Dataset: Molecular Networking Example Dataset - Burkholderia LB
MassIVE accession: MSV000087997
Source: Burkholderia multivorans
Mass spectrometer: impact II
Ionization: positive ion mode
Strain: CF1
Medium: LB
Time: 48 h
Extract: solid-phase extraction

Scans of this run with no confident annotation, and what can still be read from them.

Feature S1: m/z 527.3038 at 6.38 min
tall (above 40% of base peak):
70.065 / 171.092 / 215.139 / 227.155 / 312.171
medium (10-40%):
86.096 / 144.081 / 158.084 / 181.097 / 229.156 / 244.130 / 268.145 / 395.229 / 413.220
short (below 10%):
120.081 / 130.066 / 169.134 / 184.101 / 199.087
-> By mass alone: 144.081 C10H10N+, 86.096 C5H12N+, 70.065 C4H8N+. Possible markers: 86.096 (leucine or isoleucine immonium), 70.065 (proline immonium). No formula scored well. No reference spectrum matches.

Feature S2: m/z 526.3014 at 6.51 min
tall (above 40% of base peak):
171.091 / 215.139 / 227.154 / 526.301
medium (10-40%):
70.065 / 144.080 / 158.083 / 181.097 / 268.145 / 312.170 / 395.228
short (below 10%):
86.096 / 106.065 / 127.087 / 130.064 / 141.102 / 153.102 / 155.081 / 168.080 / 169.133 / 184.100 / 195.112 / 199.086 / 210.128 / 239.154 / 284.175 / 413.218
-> Ion formula probably C28H40N5O5+.
Candidates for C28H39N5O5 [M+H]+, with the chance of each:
CC(C)CC1NC(C(=O)NCC(=O)N2CCCC2C(=O)NC(C(=O)O)C(C)C)Cc2c[nH]c3cccc1c23 (in silico), p=0.11
other, p=0.89

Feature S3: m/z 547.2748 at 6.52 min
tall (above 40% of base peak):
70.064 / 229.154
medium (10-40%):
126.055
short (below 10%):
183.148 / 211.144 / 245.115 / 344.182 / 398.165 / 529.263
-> By mass alone: 70.064 C4H8N+. Possible markers: 70.064 (proline immonium). Candidate ion formulas, none certain: C27H39N4O8+, score 0.14; C25H44N2O9P+, score 0.14. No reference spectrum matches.

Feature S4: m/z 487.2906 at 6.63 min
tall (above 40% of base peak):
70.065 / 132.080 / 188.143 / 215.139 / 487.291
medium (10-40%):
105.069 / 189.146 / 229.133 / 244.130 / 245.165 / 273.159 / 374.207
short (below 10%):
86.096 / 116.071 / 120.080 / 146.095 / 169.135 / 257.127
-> C26H39N4O5+; most likely C26H38N4O5 as [M+H]+. No structure assigned.

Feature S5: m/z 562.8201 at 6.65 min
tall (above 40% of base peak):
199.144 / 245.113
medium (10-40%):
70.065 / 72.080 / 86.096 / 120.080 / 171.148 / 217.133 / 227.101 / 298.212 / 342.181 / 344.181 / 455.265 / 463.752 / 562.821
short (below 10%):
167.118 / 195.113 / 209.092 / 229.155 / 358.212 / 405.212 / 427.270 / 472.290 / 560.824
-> By mass alone: 86.096 C5H12N+, 72.080 C4H10N+, 70.065 C4H8N+. Possible markers: 70.065 (proline immonium). No formula scored well. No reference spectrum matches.

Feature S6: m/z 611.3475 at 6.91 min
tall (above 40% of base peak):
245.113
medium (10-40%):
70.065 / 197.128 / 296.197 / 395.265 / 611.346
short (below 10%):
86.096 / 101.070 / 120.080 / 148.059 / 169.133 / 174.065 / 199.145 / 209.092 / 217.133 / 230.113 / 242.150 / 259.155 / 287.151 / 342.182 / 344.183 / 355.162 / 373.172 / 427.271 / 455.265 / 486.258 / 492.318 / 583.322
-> By mass alone: 86.096 C5H12N+, 70.065 C4H8N+. No formula scored well. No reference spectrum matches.

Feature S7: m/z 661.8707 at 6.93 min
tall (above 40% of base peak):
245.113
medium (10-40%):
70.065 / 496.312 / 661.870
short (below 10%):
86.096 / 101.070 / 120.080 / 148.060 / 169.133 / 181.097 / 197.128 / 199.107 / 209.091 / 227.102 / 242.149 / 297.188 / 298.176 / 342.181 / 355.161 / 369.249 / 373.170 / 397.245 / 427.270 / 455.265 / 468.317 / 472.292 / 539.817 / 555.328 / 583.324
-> By mass alone: 86.096 C5H12N+, 70.065 C4H8N+. No formula scored well. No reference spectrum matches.

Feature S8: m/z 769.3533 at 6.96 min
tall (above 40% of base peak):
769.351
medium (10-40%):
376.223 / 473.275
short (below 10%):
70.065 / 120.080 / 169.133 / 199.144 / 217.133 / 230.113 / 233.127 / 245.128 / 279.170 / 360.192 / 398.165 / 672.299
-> C39H50N6NaO9+; most likely C39H50N6O9 as [M+Na]+. No structure assigned. Another ion of the same compound would help confirm this.

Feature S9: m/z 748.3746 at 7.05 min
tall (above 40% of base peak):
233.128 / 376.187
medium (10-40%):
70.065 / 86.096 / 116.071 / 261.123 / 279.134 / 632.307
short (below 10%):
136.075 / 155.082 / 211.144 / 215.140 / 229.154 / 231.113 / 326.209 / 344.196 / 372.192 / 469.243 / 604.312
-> C39H51N6O9+; most likely C39H50N6O9 as [M+H]+. No structure assigned. What was isolated is the M+1 isotope of that ion.

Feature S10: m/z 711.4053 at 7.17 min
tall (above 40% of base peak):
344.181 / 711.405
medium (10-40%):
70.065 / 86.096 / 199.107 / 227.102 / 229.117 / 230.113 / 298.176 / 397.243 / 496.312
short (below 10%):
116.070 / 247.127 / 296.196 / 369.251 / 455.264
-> By mass alone: 86.096 C5H12N+, 70.065 C4H8N+. Possible markers: 70.065 (proline immonium). No formula scored well. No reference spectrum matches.

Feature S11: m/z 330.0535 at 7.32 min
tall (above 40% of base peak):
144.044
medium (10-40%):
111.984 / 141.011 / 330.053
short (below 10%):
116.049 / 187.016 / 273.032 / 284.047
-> C15H12N3O4S+; most likely C15H11N3O4S as [M+H]+. No structure assigned.
Candidates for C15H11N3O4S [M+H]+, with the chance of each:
Indolokine A3, O=C(O)CNC(=O)c1csc(C(=O)c2c[nH]c3ccccc23)n1, p=0.30
other, p=0.70

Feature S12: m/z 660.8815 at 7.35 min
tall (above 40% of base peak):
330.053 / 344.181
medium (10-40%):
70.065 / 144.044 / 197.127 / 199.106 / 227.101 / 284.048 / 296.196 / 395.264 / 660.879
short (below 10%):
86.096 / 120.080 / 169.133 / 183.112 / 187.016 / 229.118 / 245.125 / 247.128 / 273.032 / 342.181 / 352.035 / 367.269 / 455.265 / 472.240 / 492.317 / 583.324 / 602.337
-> By mass alone: 86.096 C5H12N+, 70.065 C4H8N+. Possible markers: 70.065 (proline immonium). No formula scored well. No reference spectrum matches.

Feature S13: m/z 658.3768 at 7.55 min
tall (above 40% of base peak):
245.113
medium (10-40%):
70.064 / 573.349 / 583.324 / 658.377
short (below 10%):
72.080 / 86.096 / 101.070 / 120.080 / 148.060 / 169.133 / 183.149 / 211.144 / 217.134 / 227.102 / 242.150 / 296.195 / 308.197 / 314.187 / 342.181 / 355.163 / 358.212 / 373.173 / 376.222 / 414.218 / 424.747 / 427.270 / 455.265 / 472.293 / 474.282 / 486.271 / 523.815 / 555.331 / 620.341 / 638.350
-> By mass alone: 86.096 C5H12N+, 72.080 C4H10N+, 70.064 C4H8N+. Possible markers: 70.064 (proline immonium). No formula scored well. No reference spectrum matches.

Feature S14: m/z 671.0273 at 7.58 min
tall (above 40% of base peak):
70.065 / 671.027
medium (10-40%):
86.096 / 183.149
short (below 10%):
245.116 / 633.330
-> By mass alone: 86.096 C5H12N+, 70.065 C4H8N+. Possible markers: 86.096 (leucine or isoleucine immonium), 70.065 (proline immonium). No formula scored well. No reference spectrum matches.

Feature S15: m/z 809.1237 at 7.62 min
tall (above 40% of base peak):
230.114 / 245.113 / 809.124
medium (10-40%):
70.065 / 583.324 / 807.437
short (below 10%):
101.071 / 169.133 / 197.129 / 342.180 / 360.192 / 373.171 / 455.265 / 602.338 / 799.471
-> By mass alone: 101.071 C4H9N2O+, 70.065 C4H8N+. Possible markers: 70.065 (proline immonium). No formula scored well. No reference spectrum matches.

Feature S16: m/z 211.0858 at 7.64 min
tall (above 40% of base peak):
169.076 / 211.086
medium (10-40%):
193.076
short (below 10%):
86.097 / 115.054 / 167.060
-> Mass differences fit H2O to 193.076, C2H2O to 169.076. Likely 1-acetyl beta carboline, CC(=O)c1nccc2c1[nH]c1ccccc12 (C13H10N2O, [M+H]+).
Candidates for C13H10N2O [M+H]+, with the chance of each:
1-acetyl beta carboline, CC(=O)c1nccc2c1[nH]c1ccccc12, p=0.74
1-(3H-benzo[e]benzimidazol-2-yl)ethanone, CC(=O)c1nc2c(ccc3ccccc32)[nH]1, p=0.05
other, p=0.21
